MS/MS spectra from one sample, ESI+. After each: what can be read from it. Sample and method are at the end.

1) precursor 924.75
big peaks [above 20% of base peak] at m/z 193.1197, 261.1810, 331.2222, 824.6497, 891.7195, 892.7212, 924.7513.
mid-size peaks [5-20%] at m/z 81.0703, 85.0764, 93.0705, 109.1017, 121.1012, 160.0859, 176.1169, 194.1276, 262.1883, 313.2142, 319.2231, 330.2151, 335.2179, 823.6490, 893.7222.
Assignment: By mass alone: 109.1017 C8H13+, 93.0705 C7H9+, 85.0764 C4H9N2+, 81.0703 C6H9+. RT = 10.3 min

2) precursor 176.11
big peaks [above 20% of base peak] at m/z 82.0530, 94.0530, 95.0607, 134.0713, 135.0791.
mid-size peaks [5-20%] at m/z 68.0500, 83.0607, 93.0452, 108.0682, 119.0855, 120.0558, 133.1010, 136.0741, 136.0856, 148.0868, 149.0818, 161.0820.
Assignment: Not annotated. RT = 10.3 min

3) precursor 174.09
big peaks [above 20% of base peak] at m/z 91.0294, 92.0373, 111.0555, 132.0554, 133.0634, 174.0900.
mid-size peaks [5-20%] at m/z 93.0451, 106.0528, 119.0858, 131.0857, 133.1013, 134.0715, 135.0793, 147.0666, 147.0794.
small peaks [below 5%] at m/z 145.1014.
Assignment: By mass alone: 147.0666 C7H7N4+, 134.0715 C7H8N3+, 132.0554 C7H6N3+, 131.0857 C10H11+, 119.0858 C9H11+. RT = 10.3 min

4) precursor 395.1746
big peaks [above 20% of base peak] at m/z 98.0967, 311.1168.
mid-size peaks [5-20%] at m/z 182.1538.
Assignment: By mass alone: 98.0967 C6H12N+. RT = 10.3 min

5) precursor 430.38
big peaks [above 20% of base peak] at m/z 165.0908.
mid-size peaks [5-20%] at m/z 57.0705, 71.0860, 85.1016, 95.0858, 149.0958, 163.1115, 164.0830, 166.0941, 177.0908, 191.1064, 205.1221.
small peaks [below 5%] at m/z 219.1378, 430.3794.
Assignment: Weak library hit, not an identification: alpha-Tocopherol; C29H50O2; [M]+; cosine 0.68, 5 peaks. By mass alone: 163.1115 C11H15O+, 149.0958 C10H13O+, 95.0858 C7H11+, 85.1016 C6H13+, 71.0860 C5H11+. RT = 10.3 min

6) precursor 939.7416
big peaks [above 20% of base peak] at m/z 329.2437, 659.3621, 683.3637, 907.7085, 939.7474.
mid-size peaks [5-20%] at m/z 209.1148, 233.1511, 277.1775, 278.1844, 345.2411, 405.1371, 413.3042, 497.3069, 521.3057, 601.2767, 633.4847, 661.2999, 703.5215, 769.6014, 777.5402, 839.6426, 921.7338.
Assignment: No annotation. RT = 10.3 min

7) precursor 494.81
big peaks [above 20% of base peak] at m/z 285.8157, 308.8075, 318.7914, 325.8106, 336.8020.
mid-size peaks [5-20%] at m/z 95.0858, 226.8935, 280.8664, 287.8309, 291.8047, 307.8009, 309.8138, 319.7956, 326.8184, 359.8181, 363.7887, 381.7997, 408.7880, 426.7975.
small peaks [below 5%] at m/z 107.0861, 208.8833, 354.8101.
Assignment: Likely inorganic or metal-containing ion. RT = 10.3 min

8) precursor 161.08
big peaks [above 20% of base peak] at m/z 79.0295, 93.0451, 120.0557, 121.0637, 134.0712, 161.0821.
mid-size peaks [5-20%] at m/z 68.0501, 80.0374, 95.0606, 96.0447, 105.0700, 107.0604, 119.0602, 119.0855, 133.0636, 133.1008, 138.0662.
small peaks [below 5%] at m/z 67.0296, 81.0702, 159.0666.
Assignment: By mass alone: 119.0602 C7H7N2+, 107.0604 C6H7N2+, 96.0447 C5H6NO+, 95.0606 C5H7N2+, 93.0451 C5H5N2+, 79.0295 C4H3N2+, 68.0501 C4H6N+, 67.0296 C3H3N2+. RT = 10.3 min

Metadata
Organism or sample type: Euphorbiaceae
MS platform: Q-Exactive Plus
Preparation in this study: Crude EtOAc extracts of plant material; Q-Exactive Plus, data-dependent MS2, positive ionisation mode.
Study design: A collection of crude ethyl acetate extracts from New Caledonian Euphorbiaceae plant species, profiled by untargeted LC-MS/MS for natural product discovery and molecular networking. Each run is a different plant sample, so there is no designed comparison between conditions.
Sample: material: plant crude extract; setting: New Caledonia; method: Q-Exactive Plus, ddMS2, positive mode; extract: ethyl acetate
Data set: New Caledonian Euphorbiaceae part1
